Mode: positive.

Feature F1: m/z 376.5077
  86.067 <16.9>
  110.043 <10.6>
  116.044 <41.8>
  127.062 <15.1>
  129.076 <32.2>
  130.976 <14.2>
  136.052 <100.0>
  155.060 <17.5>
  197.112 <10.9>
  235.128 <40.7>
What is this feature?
Reads as inorganic or metal-containing ion. This scan alone may not settle the call. (p = 0.78). Eluted at 2.1 min.

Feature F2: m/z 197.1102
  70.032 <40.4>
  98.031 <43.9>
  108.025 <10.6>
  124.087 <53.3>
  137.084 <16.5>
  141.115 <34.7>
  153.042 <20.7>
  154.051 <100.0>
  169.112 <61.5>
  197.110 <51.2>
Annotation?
No confident formula. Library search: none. Eluted at 2.2 min.

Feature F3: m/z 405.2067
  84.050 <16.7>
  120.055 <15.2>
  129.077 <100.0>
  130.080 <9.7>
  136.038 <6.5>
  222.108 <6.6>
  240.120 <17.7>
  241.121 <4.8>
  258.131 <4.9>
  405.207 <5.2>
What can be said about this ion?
Reads as magnesium adduct ion (MgC14H34N2O8Na+). (p = 0.58). Eluted at 2.3 min.

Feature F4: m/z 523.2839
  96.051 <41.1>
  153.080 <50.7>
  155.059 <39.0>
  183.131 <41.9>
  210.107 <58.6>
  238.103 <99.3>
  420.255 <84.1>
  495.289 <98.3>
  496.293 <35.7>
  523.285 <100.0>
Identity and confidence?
Precursor loses CO to 495.289. No confident formula. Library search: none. Eluted at 2.3 min.

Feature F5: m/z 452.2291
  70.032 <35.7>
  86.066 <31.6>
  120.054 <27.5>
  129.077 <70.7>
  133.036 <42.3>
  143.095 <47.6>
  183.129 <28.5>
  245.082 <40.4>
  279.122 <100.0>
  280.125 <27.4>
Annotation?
No confident formula. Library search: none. Eluted at 2.5 min.

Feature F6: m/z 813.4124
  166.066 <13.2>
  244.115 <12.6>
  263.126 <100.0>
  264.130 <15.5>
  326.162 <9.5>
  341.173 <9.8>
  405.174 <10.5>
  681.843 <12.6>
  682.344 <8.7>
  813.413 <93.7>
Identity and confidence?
Low-mass fragments fit 166.066 C12H8N+. No confident formula. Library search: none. Eluted at 3.1 min.

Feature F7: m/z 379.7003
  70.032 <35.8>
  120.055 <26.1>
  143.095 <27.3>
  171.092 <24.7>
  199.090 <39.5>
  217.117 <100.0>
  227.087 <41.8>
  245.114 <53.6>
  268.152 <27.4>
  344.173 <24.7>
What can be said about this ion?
Low-mass fragments fit 171.092 C11H11N2+. No confident formula. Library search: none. Eluted at 3.2 min.

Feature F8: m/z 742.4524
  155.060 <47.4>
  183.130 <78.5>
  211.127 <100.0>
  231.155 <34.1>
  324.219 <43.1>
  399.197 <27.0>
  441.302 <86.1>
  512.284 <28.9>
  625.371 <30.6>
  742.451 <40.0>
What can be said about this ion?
Best ion formula, uncertain: C38H60N7O8+. This spectrum alone may not be enough to confirm it. (p = 0.52). Eluted at 3.6 min.
Assigned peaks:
  742.451: precursor
  625.371: C33H49N6O6+ (loss of C5H11NO2)
  399.197: C27H27O3+
  324.219: C19H26N5+
  155.060: C10H7N2+
Structure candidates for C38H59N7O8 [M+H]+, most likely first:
  CCC(C)C(NC(=O)C(NC(=O)C1CCCN1C(=O)C(Cc1ccccc1)NC(=O)C1CCCN1C(=O)CN)C(C)CC)C(=O)NC(C(=O)O)C(C)C 0.11
  CCC(C)C(NC(=O)C1CCCN1C(=O)C(Cc1ccccc1)NC(=O)C1CCCN1C(=O)CN)C(=O)NC(CC(C)C)C(=O)NC(C(=O)O)C(C)C 0.06
  none of these 0.83

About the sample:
Organism or sample type: Staphylococcus sp.
Mass spectrometer: impact HD
Material: culture extract of skin isolate
Setting: human skin isolate
Medium: TSB
Extract: SPE HLB, 100% MeOH elution
Project: Human Skin Microbiome Isolates
Accession: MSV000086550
